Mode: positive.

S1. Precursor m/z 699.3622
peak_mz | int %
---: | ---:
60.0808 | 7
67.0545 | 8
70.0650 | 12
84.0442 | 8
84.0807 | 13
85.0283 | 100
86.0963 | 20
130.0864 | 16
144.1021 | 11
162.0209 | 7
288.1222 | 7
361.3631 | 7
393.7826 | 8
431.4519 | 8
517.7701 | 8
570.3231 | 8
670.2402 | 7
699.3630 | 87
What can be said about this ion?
Fragments with one fitting formula: 144.1021 C7H14NO2+, 130.0864 C6H12NO2+, 86.0963 C5H12N+, 85.0283 C4H5O2+, 84.0807 C5H10N+, 84.0442 C4H6NO+, 70.0650 C4H8N+, 67.0545 C5H7+, 60.0808 C3H10N+. Often a marker: 86.0963 (leucine or isoleucine immonium), 85.0283 (the acylcarnitine marker); isomers are possible. No confident formula. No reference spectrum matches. tR 5.3 min.

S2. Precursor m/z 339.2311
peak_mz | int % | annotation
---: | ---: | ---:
85.0285 | 17 | C4H5O2+
105.0695 | 10 | C8H9+
107.0854 | 10 | C8H11+
129.0699 | 8 | C10H9+
145.1013 | 10 | C11H13+ loss of C12H18O2
147.1173 | 10 | C11H15+ loss of C12H16O2
155.0848 | 12 | C12H11+ loss of C11H20O2
159.1167 | 8 | C12H15+ loss of C11H16O2
169.1013 | 16 | C13H13+ loss of C10H18O2
170.1089 | 23 | C13H14+•
171.1170 | 14 | C13H15+ loss of C10H16O2
183.1171 | 9 | C14H15+ loss of C9H16O2
185.1322 | 12 | C14H17+ loss of C9H14O2
211.1481 | 13 | C16H19+ loss of C7H12O2
257.1536 | 26 | C17H21O2+ loss of C6H10
279.2100 | 15 | C21H27+ loss of C2H4O2
321.2193 | 29 | 
339.2312 | 100 | C23H31O2+ precursor
Best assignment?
The ion is C23H31O2+. tR 5.3 min.

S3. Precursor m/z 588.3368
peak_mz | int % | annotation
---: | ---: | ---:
81.0699 | 10 | C6H9+
93.0697 | 7 | C7H9+
105.0699 | 12 | C8H9+
107.0855 | 12 | C8H11+
119.0854 | 9 | C9H11+
133.1012 | 8 | C10H13+
147.1167 | 9 | C11H15+
159.1171 | 6 | C12H15+
161.1323 | 9 | C12H17+
171.1167 | 11 | C13H15+
185.1328 | 7 | C14H17+
199.1482 | 8 | C15H19+
213.1623 | 8 | 
323.2380 | 11 | C23H31O+
341.2472 | 100 | 
358.2819 | 11 | 
359.2562 | 59 | C23H35O3+
377.2683 | 12 | C23H37O4+
Best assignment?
Likely formula C29H46O11 ([M+NH4]+, ion C29H50NO11+). tR 5.3 min.

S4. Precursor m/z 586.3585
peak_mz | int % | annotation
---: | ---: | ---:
81.0699 | 24 | C6H9+
85.0285 | 7 | C4H5O2+
93.0699 | 9 | C7H9+
95.0854 | 11 | C7H11+
105.0698 | 9 | C8H9+
107.0854 | 11 | C8H11+
109.1014 | 7 | C8H13+
113.0228 | 6 | C5H5O3+
119.0856 | 11 | C9H11+
121.1010 | 9 | C9H13+
133.1016 | 8 | C10H13+
135.1161 | 21 | C10H15+
141.0189 | 8 | C6H5O4+
161.1322 | 23 | C12H17+
175.1479 | 6 | C13H19+
215.1804 | 7 | 
357.2781 | 100 | C24H37O2+
515.2994 | 8 | C30H43O7+ loss of H9NO3
Annotation?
[M+NH4]+ of C30H48O10; a weak lead is chenodeoxycholoyl-24-O-(beta-glucuronate), CC(CCC(=O)OC1OC(C(=O)O)C(O)C(O)C1O)C1CCC2C3C(O)CC4CC(O)CCC4(C)C3CCC12C or something close to it. tR 5.4 min.
Chance of each structure for C30H48O10 [M+NH4]+: 12% chenodeoxycholoyl-24-O-(beta-glucuronate), CC(CCC(=O)OC1OC(C(=O)O)C(O)C(O)C1O)C1CCC2C3C(O)CC4CC(O)CCC4(C)C3CCC12C; 12% hyodeoxycholate 6-O-(beta-glucuronate), CC(CCC(=O)O)C1CCC2C3CC(OC4OC(C(=O)O)C(O)C(O)C4O)C4CC(O)CCC4(C)C3CCC12C; 8% hyodeoxycholoyl-24-O-(beta-glucuronate), CC(CCC(=O)OC1OC(C(=O)O)C(O)C(O)C1O)C1CCC2C3CC(O)C4CC(O)CCC4(C)C3CCC12C; 8% deoxycholoyl-24-O-(beta-glucuronate), CC(CCC(=O)OC1OC(C(=O)O)C(O)C(O)C1O)C1CCC2C3CCC4CC(O)CCC4(C)C3CC(O)C12C; 6% CC(CCC(=O)O)C1CCC2C3C(O)CC4CC(OC5OC(C(=O)O)C(O)C(O)C5O)CCC4(C)C3CCC12C; 54% none of these

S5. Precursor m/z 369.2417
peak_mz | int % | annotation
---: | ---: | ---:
93.0701 | 12 | C7H9+
105.0701 | 9 | C8H9+
107.0857 | 7 | C8H11+
131.0858 | 9 | C10H11+
141.0702 | 10 | C11H9+
143.0858 | 7 | C11H11+
145.1016 | 11 | C11H13+
155.0705 | 14 | C8H11O3+
157.1017 | 10 | C12H13+
159.1175 | 10 | C12H15+
169.1012 | 10 | C13H13+
171.1170 | 8 | C13H15+ loss of C11H18O3
197.1332 | 8 | C15H17+ loss of C9H16O3
257.0963 | 8 | 
261.0209 | 26 | 
275.0384 | 8 | 
351.2331 | 9 | 
369.2410 | 100 | C24H33O3+ precursor
What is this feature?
Tentative composition C24H33O3+. tR 5.4 min.

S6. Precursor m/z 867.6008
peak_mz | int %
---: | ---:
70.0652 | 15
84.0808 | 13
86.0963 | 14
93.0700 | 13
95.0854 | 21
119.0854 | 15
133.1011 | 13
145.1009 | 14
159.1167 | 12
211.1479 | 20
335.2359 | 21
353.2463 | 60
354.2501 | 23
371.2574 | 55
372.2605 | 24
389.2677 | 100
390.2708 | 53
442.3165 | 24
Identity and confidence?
Fragments with one fitting formula: 159.1167 C12H15+, 145.1009 C11H13+, 133.1011 C10H13+, 119.0854 C9H11+, 95.0854 C7H11+, 93.0700 C7H9+, 86.0963 C5H12N+, 84.0808 C5H10N+, 70.0652 C4H8N+. Often a marker: 70.0652 (proline immonium); isomers are possible. No confident formula. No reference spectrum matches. tR 5.4 min.

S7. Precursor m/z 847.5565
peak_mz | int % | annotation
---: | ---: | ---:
70.0651 | 24 | C4H8N+
81.0699 | 14 | C6H9+
84.0806 | 19 | C5H10N+
93.0699 | 14 | C7H9+
107.0856 | 13 | C8H11+
145.1012 | 15 | C11H13+
159.1169 | 14 | C12H15+
253.1951 | 15 | C19H25+
255.2108 | 27 | C19H27+
333.2210 | 13 | C24H29O+
351.2307 | 55 | C24H31O2+
353.2454 | 19 | C20H29N6+
369.2414 | 100 | C24H33O3+
371.2577 | 36 | C24H35O3+
387.2514 | 58 | 
389.2676 | 30 | C24H37O4+
405.2627 | 69 | C24H37O5+
407.2782 | 14 | C24H39O5+
Best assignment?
Likely formula C22H37N3O5 ([2M+H]+, ion C44H75N6O10+). Another ion of the same compound would help confirm this. tR 5.4 min.

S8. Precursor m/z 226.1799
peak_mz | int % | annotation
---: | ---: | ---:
55.0544 | 25 | C4H7+ loss of C9H17NO2
57.0701 | 13 | C4H9+ loss of C9H15NO2
67.0543 | 16 | C5H7+ loss of C8H17NO2
69.0699 | 21 | C5H9+ loss of C8H15NO2
79.0543 | 9 | C6H7+ loss of C7H17NO2
81.0698 | 27 | C6H9+ loss of C7H15NO2
83.0854 | 33 | C6H11+ loss of C7H13NO2
93.0699 | 14 | C7H9+ loss of C6H15NO2
95.0854 | 24 | C7H11+ loss of C6H13NO2
97.1011 | 18 | C7H13+ loss of C6H11NO2
107.0855 | 15 | C8H11+ loss of C5H13NO2
116.9718 | 24 | 
117.9797 | 35 | 
121.1010 | 12 | C9H13+ loss of C4H11NO2
161.9693 | 16 | 
163.1482 | 23 | C12H19+ loss of CH5NO2
180.1745 | 43 | C12H22N+ loss of CH2O2
226.1803 | 100 | C13H24NO2+ precursor
Annotation?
Tentative composition C13H24NO2+. tR 5.4 min.
Chance of each structure for C13H25NO3 [M+H-H2O]+: 11% 13-amino-13-oxotridecanoic acid, NC(=O)CCCCCCCCCCCC(=O)O (in silico); 89% none of these

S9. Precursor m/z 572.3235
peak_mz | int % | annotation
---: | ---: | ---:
81.0697 | 14 | C6H9+
95.0854 | 21 | C7H11+
105.0699 | 19 | C8H9+
107.0855 | 15 | C8H11+
126.0219 | 100 | C2H8NO3S+
145.1011 | 18 | C11H13+
147.1165 | 14 | C11H15+
157.1011 | 14 | C12H13+
159.1167 | 28 | C12H15+
161.1326 | 16 | C12H17+
185.1324 | 17 | C14H17+
236.0580 | 24 | C8H14NO5S+
319.2419 | 34 | 
365.2811 | 17 | 
411.2886 | 36 | C27H39O3+ loss of C2H11NO5S
500.2818 | 59 | C29H42NO4S+ loss of H8O4
518.2933 | 51 | C29H44NO5S+ loss of 3 H2O
536.3033 | 67 | C29H46NO6S+ loss of 2 H2O
Best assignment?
Tentative composition C29H50NO8S+. tR 5.5 min.

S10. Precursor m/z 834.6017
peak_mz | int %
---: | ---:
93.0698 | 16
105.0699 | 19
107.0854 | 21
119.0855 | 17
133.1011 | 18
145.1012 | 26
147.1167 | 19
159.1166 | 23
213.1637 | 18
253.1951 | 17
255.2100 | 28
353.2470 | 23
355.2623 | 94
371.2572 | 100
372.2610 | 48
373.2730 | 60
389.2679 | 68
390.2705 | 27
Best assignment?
Fragments with one fitting formula: 159.1166 C12H15+, 147.1167 C11H15+, 145.1012 C11H13+, 133.1011 C10H13+, 119.0855 C9H11+, 107.0854 C8H11+, 105.0699 C8H9+, 93.0698 C7H9+. No confident formula. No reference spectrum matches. tR 5.5 min.

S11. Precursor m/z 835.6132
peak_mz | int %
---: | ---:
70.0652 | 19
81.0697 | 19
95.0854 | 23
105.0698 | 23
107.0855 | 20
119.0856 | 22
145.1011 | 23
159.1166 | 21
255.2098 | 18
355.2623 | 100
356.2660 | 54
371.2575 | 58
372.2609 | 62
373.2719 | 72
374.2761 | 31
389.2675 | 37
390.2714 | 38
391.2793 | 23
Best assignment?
Fragments with one fitting formula: 159.1166 C12H15+, 145.1011 C11H13+, 119.0856 C9H11+, 107.0855 C8H11+, 105.0698 C8H9+, 95.0854 C7H11+, 81.0697 C6H9+, 70.0652 C4H8N+. Often a marker: 70.0652 (proline immonium); isomers are possible. No confident formula. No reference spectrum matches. tR 5.5 min.

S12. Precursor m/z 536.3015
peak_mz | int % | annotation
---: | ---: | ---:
81.0698 | 17 | C6H9+
95.0855 | 22 | C7H11+
105.0698 | 18 | C8H9+
107.0857 | 15 | C8H11+
119.0854 | 16 | C9H11+
126.0219 | 100 | C2H8NO3S+
131.0857 | 15 | C10H11+
145.1013 | 17 | C11H13+
157.1007 | 20 | C12H13+
159.1167 | 27 | C12H15+
173.1321 | 15 | C13H17+
236.0582 | 27 | C8H14NO5S+
319.2417 | 32 | 
365.2827 | 19 | C26H37O+ loss of CH10NNaO5S
411.2881 | 36 | C25H40NaO3+ loss of C2H7NO3S
500.2824 | 43 | 
518.2922 | 37 | C27H45NNaO5S+ loss of H2O
536.3027 | 29 | C27H47NNaO6S+ precursor
What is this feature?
Likely formula C27H47NO6S ([M+Na]+, ion C27H47NNaO6S+). Another ion of the same compound would help confirm this. tR 5.5 min.

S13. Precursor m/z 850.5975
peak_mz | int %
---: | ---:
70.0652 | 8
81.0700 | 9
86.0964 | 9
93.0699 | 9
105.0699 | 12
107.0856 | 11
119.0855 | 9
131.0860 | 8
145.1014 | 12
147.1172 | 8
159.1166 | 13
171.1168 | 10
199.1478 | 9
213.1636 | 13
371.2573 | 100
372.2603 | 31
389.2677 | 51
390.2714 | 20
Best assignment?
Fragments with one fitting formula: 171.1168 C13H15+, 159.1166 C12H15+, 147.1172 C11H15+, 145.1014 C11H13+, 131.0860 C10H11+, 119.0855 C9H11+, 107.0856 C8H11+, 105.0699 C8H9+, 93.0699 C7H9+, 86.0964 C5H12N+, 81.0700 C6H9+, 70.0652 C4H8N+. No confident formula. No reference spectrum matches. tR 5.5 min.

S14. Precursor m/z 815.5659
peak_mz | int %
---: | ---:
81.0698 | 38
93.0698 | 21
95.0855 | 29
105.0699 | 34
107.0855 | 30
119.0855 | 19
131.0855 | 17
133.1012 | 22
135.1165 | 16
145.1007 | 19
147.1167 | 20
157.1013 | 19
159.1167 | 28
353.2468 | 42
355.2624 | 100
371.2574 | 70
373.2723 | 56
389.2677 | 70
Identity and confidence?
Fragments with one fitting formula: 159.1167 C12H15+, 157.1013 C12H13+, 147.1167 C11H15+, 145.1007 C11H13+, 135.1165 C10H15+, 133.1012 C10H13+, 131.0855 C10H11+, 119.0855 C9H11+, 107.0855 C8H11+, 105.0699 C8H9+, 95.0855 C7H11+, 93.0698 C7H9+, 81.0698 C6H9+. No confident formula. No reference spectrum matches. tR 5.5 min.

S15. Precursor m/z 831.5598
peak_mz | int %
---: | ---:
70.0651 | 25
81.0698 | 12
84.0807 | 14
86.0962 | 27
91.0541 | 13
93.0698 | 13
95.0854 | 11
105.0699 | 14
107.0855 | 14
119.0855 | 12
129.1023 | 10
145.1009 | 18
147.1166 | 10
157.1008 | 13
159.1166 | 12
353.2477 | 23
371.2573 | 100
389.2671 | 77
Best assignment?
Fragments with one fitting formula: 159.1166 C12H15+, 157.1008 C12H13+, 147.1166 C11H15+, 145.1009 C11H13+, 129.1023 C6H13N2O+, 119.0855 C9H11+, 107.0855 C8H11+, 105.0699 C8H9+, 95.0854 C7H11+, 93.0698 C7H9+, 91.0541 C7H7+, 86.0962 C5H12N+, 84.0807 C5H10N+, 81.0698 C6H9+, 70.0651 C4H8N+. Often a marker: 86.0962 (leucine or isoleucine immonium), 70.0651 (proline immonium); isomers are possible. No confident formula. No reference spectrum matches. tR 5.5 min.

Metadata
Sample origin: Mus musculus
Acquired on: Q Exactive
Study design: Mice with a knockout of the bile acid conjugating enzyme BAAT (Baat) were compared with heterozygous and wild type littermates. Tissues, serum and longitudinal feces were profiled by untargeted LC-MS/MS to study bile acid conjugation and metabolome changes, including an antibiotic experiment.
Extract: 70% methanol
Material: gallbladder
Data set: BAAT knockout mouse metabolome
Repository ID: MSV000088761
